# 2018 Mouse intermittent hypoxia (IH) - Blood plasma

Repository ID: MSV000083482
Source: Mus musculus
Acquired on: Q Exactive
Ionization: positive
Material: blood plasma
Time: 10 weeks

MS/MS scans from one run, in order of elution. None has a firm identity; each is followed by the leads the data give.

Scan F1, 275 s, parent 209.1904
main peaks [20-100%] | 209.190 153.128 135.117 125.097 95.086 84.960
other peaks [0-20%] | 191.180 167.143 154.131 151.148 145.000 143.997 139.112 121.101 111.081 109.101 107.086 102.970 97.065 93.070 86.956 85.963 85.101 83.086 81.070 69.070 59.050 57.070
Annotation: Ion formula C14H25O+; adduct and structure open.
Chance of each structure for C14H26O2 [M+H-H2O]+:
2,4,7,9-Tetramethyl-5-decyne-4,7-diol, CC(C)CC(C)(O)C#CC(C)(O)CC(C)C 0.30
something else 0.70
Fragment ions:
209.190 = C14H25O+ (precursor)
191.180 = C14H23+ loss of H2O
167.143 = C11H19O+ loss of C3H6
153.128 = C10H17O+ loss of C4H8
151.148 = C11H19+ loss of C3H6O
139.112 = C9H15O+ loss of C5H10
135.117 = C10H15+ loss of C4H10O
125.097 = C8H13O+ loss of C6H12
121.101 = C9H13+ loss of C5H12O
111.081 = C7H11O+ loss of C7H14
109.101 = C8H13+ loss of C6H12O
107.086 = C8H11+ loss of C6H14O
97.065 = C6H9O+ loss of C8H16
95.086 = C7H11+ loss of C7H14O
93.070 = C7H9+ loss of C7H16O
85.101 = C6H13+ loss of C8H12O
83.086 = C6H11+ loss of C8H14O
81.070 = C6H9+ loss of C8H16O
69.070 = C5H9+ loss of C9H16O
59.050 = C3H7O+ loss of C11H18
57.070 = C4H9+ loss of C10H16O

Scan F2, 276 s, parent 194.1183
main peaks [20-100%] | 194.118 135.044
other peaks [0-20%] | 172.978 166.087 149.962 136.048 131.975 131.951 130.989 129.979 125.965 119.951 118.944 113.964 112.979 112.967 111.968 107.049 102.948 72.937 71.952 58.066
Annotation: Tentatively (4-carboxyphenyl)methyl-trimethylazanium, C[N+](C)(C)Cc1ccc(C(=O)O)cc1 (C11H16NO2, [M]+).
Chance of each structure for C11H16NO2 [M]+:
(4-carboxyphenyl)methyl-trimethylazanium, C[N+](C)(C)Cc1ccc(C(=O)O)cc1 0.59
something else 0.41
Fragment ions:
194.118 = C11H16NO2+ (precursor)
135.044 = C8H7O2+ loss of C3H9N
58.066 = C3H8N+ loss of C8H8O2

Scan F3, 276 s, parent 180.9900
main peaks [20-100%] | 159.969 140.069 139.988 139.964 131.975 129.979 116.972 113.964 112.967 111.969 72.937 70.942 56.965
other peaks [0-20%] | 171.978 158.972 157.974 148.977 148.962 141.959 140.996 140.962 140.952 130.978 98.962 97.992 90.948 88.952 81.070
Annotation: Reads as inorganic or metal-containing ion.

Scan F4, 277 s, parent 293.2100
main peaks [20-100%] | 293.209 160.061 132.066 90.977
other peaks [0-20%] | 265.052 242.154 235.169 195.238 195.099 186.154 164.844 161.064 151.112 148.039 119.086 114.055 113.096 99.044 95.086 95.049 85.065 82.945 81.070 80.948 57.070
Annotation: Small ions: 95.086 C7H11+, 95.049 C6H7O+.

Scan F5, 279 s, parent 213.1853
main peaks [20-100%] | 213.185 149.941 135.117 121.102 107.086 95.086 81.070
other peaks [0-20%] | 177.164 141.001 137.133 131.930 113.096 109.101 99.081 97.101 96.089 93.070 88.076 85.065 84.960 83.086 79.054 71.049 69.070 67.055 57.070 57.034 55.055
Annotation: Ion C13H25O2+, likely [M+H]+ of C13H24O2; structure open.
Fragment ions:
213.185 = C13H25O2+ (precursor)
177.164 = C13H21+ loss of 2 H2O
137.133 = C10H17+ loss of C3H8O2
135.117 = C10H15+ loss of C3H10O2
113.096 = C7H13O+ loss of C6H12O
109.101 = C8H13+ loss of C5H12O2
107.086 = C8H11+ loss of C5H14O2
99.081 = C6H11O+ loss of C7H14O
97.101 = C7H13+ loss of C6H12O2
95.086 = C7H11+ loss of C6H14O2
93.070 = C7H9+ loss of C6H16O2
85.065 = C5H9O+ loss of C8H16O
83.086 = C6H11+ loss of C7H14O2
81.070 = C6H9+ loss of C7H16O2
79.054 = C6H7+ loss of C7H18O2
71.049 = C4H7O+ loss of C9H18O
69.070 = C5H9+ loss of C8H16O2
67.055 = C5H7+ loss of C8H18O2
57.034 = C3H5O+ loss of C10H20O
55.055 = C4H7+ loss of C9H18O2

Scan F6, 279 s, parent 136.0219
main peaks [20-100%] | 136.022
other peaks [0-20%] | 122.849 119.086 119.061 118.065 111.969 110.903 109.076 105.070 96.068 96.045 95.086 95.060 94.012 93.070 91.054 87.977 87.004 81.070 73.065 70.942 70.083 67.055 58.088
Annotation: Neutral losses: C2H2O to 94.012.

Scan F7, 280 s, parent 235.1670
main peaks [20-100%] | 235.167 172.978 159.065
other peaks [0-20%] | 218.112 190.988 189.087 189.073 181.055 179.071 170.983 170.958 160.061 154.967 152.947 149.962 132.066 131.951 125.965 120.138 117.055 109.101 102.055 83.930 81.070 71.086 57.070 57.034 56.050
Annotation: Ion formula C13H24NaO2+; adduct and structure open. Another ion of the same compound would help confirm this.

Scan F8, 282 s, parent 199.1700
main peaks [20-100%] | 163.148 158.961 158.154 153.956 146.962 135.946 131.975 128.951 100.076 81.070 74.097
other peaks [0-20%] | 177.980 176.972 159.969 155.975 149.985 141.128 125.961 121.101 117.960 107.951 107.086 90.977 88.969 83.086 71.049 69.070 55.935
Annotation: Ion formula C12H23O2+; adduct and structure open. Some main peaks are unassigned, so the spectrum may be mixed.

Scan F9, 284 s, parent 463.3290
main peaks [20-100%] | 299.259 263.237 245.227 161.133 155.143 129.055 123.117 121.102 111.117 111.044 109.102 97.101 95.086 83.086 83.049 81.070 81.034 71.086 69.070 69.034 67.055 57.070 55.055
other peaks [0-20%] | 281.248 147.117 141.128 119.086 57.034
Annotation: Ion C24H47O8+, likely [M+H]+ of C24H46O8; structure open. Likely class: Fatty Acyls.
Chance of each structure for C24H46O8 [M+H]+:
CCCCCCCCC1OC1CCCCCCCC(=O)OCC(O)C(O)C(O)C(O)CO 0.09
CCCCCCCCC(O)C(O)CCCCCCCC(=O)OCC(O)C1OCC(O)C1O (in silico) 0.07
something else 0.84
Fragment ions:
299.259 = C18H35O3+ loss of C6H12O5
281.248 = C18H33O2+ loss of C6H14O6
245.227 = C18H29+
161.133 = C12H17+
155.143 = C10H19O+
147.117 = C11H15+
141.128 = C9H17O+
129.055 = C6H9O3+
123.117 = C9H15+
121.102 = C9H13+
119.086 = C9H11+
111.117 = C8H15+
111.044 = C6H7O2+
109.102 = C8H13+
97.101 = C7H13+
95.086 = C7H11+
83.086 = C6H11+
83.049 = C5H7O+
81.070 = C6H9+
81.034 = C5H5O+
71.086 = C5H11+
69.070 = C5H9+
69.034 = C4H5O+
67.055 = C5H7+
57.070 = C4H9+
57.034 = C3H5O+
55.055 = C4H7+

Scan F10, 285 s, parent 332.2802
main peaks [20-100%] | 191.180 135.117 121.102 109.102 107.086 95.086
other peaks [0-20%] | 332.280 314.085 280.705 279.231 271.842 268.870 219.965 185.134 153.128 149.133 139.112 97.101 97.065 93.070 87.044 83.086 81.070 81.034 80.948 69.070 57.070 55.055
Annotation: Ion C18H38NO4+, likely [M+NH4]+ of C18H34O4; structure open.
Chance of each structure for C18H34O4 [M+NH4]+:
CC(C)CC(C)(C#CC(C)(CC(C)C)OCCO)OCCO 0.29
something else 0.71
Fragment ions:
332.280 = C18H38NO4+ (precursor)
279.231 = C18H31O2+ loss of 2 H2O + NH3
153.128 = C10H17O+ loss of C8H21NO3
149.133 = C11H17+ loss of C7H21NO4
139.112 = C9H15O+ loss of C9H23NO3
135.117 = C10H15+ loss of C8H23NO4
121.102 = C9H13+
109.102 = C8H13+
107.086 = C8H11+
97.101 = C7H13+
97.065 = C6H9O+
95.086 = C7H11+
93.070 = C7H9+
87.044 = C4H7O2+
83.086 = C6H11+
81.070 = C6H9+
81.034 = C5H5O+
69.070 = C5H9+
57.070 = C4H9+
55.055 = C4H7+

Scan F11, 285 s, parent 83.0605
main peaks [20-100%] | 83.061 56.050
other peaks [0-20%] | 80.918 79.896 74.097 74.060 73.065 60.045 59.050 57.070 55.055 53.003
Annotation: Ion C4H7N2+, likely [M+H]+ of C4H6N2; structure open.

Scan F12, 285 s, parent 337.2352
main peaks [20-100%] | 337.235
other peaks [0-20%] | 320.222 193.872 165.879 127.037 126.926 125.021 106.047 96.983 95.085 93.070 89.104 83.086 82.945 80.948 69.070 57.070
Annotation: Ion formula C18H34NaO4+; adduct and structure open. Another ion of the same compound would help confirm this.

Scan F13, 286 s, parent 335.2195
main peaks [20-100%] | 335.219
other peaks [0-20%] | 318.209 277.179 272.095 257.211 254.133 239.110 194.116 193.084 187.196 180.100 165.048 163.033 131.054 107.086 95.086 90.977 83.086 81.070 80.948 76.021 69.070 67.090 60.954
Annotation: Ion formula probably C18H32NaO4+. A better scan would help confirm this.

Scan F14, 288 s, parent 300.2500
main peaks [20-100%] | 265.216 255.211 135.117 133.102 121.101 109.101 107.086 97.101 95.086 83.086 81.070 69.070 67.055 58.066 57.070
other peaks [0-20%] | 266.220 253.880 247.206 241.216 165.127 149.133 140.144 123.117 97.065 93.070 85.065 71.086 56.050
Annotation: Small ions: 97.101 C7H13+, 97.065 C6H9O+, 95.086 C7H11+, 93.070 C7H9+, 85.065 C5H9O+, 83.086 C6H11+, 81.070 C6H9+, 71.086 C5H11+, 69.070 C5H9+, 67.055 C5H7+, 58.066 C3H8N+, 57.070 C4H9+, 56.050 C3H6N+.

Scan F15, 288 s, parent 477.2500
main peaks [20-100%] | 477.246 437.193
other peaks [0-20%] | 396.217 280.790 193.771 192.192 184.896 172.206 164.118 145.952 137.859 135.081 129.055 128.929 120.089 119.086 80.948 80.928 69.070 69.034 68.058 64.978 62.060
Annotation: Small ions: 172.206 C11H26N+, 164.118 C9H14N3+, 135.081 C9H11O+, 129.055 C6H9O3+, 119.086 C9H11+, 69.070 C5H9+, 69.034 C4H5O+, 62.060 C2H8NO+.

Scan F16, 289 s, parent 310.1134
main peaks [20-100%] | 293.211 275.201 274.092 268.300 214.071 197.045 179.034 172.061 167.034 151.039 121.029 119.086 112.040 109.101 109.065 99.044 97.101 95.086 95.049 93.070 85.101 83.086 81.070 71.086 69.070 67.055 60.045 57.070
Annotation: [M+H]+ of C11H19NO9; a weak lead is N-acetylneuraminate, CC(=O)NC1C(O)CC(O)(C(=O)O)OC1C(O)C(O)CO or something close to it. Likely class: Organooxygen compounds.
Chance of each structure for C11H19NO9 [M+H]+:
N-acetylneuraminate, CC(=O)NC1C(O)CC(O)(C(=O)O)OC1C(O)C(O)CO 0.38
Aceneuramic acid, CC(=O)NC(C(O)CC(=O)C(=O)O)C(O)C(O)C(O)CO 0.21
CC(=O)NC1C(O)CC(O)(C(=O)O)OC(CO)C(O)C1O 0.06
CC(=O)NC(C(O)C(O)CO)C1OC(O)(C(=O)O)CC1O 0.05
CC(=O)NC1C(O)CC(O)(C(=O)O)OC(C(O)CO)C1O 0.05
something else 0.25
Fragment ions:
274.092 = C11H16NO7+ loss of 2 H2O
214.071 = C9H12NO5+ loss of C2H8O4
197.045 = C9H9O5+ loss of C2H11NO4
179.034 = C9H7O4+ loss of C2H13NO5
172.061 = C7H10NO4+ loss of C4H10O5
167.034 = C8H7O4+ loss of C3H13NO5
151.039 = C8H7O3+ loss of C3H13NO6
121.029 = C7H5O2+ loss of C4H15NO7
119.086 = C9H11+ loss of C2H9NO9
112.040 = C5H6NO2+ loss of C6H14O7
109.101 = C8H13+
109.065 = C7H9O+
99.044 = C5H7O2+
97.101 = C7H13+
95.086 = C7H11+
95.049 = C6H7O+
93.070 = C7H9+
85.101 = C6H13+
83.086 = C6H11+
81.070 = C6H9+
71.086 = C5H11+
69.070 = C5H9+
67.055 = C5H7+
60.045 = C2H6NO+
57.070 = C4H9+

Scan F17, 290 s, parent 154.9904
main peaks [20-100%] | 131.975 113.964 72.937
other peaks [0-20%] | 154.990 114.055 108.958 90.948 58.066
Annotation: Reads as inorganic or metal-containing ion.

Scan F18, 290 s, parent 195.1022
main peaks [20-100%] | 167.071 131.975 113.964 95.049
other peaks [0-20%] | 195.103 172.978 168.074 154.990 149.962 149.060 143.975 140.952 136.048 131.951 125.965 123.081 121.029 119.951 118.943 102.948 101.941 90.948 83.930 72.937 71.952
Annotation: Ion C11H15O3+, likely [M+H]+ of C11H14O3; structure open. Some main peaks are unassigned, so the spectrum may be mixed.

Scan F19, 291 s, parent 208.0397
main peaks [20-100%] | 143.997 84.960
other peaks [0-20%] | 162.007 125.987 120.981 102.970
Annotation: Probably not a sample metabolite as such: calcium adduct ion, CaC7H10N3O2+.
